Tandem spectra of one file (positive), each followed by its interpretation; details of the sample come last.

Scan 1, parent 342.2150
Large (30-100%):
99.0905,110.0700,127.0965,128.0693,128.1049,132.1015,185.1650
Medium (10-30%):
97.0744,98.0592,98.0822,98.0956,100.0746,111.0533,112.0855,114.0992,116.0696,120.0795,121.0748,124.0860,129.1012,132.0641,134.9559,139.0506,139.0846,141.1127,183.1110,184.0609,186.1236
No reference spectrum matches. Formula: undetermined. Fragments with one fitting formula: 132.0641 C5H10NO3+, 116.0696 C5H10NO2+, 99.0905 C5H11N2+, 98.0956 C6H12N+. RT 4.5 min.

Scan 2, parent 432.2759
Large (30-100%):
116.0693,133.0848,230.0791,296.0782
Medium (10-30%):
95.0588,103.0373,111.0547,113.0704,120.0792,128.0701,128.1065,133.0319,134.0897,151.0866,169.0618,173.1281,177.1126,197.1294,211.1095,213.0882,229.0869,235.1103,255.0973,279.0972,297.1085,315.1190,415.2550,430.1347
Ion formula probably C18H42NO10+. A better scan would help confirm this. RT 4.5 min.

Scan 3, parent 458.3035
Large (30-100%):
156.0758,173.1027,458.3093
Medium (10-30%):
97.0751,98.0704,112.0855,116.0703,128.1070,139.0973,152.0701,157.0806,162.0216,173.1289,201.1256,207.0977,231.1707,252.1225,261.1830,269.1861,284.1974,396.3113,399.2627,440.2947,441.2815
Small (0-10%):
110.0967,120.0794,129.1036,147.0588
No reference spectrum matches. Formula: undetermined. Neutral losses: H2O to 440.2947. Fragments with one fitting formula: 116.0703 C5H10NO2+, 110.0967 C7H12N+. RT 4.5 min.

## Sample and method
Organism or sample type: Photorhabdus or Xenorhabdus
Mass spectrometer: impact
Preparation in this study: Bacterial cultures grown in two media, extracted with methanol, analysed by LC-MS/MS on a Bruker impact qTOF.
Method: Bruker impact qTOF LC-MS/MS
Material: bacterial culture extract
Extract: methanol
Data set: PhotoXeno Thai screen
